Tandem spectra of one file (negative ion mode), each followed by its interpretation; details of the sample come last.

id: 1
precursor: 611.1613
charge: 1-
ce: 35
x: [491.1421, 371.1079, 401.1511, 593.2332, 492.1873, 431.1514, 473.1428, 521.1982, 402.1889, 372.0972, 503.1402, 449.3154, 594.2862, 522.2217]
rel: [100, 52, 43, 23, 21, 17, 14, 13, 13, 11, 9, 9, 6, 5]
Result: Tentative composition C27H31O16-. This scan alone may not settle the call. Observed at 2018 s.

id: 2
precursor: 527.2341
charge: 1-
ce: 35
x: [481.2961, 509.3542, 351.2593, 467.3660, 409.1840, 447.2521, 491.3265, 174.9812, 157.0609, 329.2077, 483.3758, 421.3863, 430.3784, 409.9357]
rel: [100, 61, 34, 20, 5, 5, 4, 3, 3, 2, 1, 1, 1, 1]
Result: Tentative composition C22H39O14-. This scan alone may not settle the call. Some main peaks are unassigned, so the spectrum may be mixed. Observed at 2025 s.

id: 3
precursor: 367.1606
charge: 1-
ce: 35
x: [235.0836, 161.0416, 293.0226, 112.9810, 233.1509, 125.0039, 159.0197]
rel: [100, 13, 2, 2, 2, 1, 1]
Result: Tentative composition C15H27O10-. Observed at 2026 s.

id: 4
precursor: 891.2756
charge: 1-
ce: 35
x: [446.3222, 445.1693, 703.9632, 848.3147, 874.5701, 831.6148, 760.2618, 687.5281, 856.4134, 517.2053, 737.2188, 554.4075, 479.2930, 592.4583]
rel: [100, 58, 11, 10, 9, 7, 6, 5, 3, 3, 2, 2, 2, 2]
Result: Tentative composition C38H51O24-. This scan alone may not settle the call. Observed at 2029 s.

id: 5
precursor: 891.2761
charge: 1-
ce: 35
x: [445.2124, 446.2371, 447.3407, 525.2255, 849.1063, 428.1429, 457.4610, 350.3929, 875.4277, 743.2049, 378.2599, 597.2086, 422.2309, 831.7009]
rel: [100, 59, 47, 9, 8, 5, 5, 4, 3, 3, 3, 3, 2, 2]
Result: Tentative composition C38H51O24-. This scan alone may not settle the call. Some main peaks are unassigned, so the spectrum may be mixed. Observed at 2034 s.

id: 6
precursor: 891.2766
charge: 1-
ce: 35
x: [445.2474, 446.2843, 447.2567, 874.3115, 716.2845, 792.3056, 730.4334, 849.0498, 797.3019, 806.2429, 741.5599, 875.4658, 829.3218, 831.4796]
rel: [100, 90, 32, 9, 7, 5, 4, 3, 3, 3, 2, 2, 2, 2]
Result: Tentative composition C38H51O24-. This scan alone may not settle the call. Observed at 2037 s.

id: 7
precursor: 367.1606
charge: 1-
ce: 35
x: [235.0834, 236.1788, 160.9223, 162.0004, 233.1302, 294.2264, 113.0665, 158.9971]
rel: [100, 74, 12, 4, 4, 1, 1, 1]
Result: Tentative composition C15H27O10-. Observed at 2045 s.
Fragment ions: 235.0834 = C9H15O7-

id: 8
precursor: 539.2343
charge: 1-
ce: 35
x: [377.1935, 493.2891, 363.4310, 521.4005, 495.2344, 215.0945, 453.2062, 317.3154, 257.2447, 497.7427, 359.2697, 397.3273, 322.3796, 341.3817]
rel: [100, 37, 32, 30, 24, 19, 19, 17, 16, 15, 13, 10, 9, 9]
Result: Tentatively atorvastatin lactone, CC(C)c1c(C(=O)Nc2ccccc2)c(-c2ccccc2)c(-c2ccc(F)cc2)n1CCC1CC(O)CC(=O)O1 (C33H33FN2O4, [M-H]-). Some main peaks are unassigned, so the spectrum may be mixed. Observed at 2065 s.

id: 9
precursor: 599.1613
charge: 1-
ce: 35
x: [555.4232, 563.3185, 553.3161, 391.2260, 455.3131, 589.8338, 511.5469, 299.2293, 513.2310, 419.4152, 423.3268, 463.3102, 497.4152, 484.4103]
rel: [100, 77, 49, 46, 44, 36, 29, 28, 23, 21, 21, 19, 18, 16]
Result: Tentative composition C26H31O16-. Some main peaks are unassigned, so the spectrum may be mixed. Observed at 2070 s.

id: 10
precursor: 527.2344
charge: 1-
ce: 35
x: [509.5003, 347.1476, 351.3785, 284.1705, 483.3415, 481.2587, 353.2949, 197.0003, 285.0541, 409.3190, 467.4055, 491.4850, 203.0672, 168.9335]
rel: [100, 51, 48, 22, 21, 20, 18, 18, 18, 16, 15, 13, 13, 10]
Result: Tentative composition C22H39O14-. This scan alone may not settle the call. Some main peaks are unassigned, so the spectrum may be mixed. Observed at 2071 s.

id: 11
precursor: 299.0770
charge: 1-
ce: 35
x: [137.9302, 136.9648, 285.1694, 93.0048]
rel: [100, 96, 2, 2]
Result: Tentative composition C13H15O8-. This scan alone may not settle the call. Some main peaks are unassigned, so the spectrum may be mixed. Observed at 2071 s.

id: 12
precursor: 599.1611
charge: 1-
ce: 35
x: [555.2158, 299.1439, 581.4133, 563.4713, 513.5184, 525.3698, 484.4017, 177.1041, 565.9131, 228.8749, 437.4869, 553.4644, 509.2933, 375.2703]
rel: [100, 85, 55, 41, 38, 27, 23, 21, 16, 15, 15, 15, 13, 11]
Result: Tentative composition C26H31O16-. Some main peaks are unassigned, so the spectrum may be mixed. Observed at 2072 s.

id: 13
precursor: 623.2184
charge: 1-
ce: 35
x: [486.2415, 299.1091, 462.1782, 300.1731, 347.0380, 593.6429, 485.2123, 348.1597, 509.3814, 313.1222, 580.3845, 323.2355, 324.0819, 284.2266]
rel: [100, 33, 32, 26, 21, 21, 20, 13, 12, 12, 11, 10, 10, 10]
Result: Ranked ion formulas (unconfirmed): C20H40N4O16P- (79% of fragment height). Observed at 2076 s.

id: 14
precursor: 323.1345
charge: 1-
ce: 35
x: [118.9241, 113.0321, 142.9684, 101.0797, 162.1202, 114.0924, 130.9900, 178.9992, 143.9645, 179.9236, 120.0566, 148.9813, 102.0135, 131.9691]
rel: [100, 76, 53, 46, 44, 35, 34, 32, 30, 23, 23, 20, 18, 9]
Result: Not annotated. Observed at 2080 s.

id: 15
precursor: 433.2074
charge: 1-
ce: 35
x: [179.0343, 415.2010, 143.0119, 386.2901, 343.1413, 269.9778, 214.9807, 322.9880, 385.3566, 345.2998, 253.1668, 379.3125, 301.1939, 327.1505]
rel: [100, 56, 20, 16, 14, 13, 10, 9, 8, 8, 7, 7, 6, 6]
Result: Tentative composition C20H33O10-. Observed at 2081 s.

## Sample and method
Listed for the study as a whole: Petroselinum crispum, blank sample
Mass spectrometer: LTQ-FT (Thermo Fisher Scientific)
Sample: organism: Petroselinum crispum; tissue: shoot; treatment: cultivation shelf grown
Project: LC-MS analysis of parsley
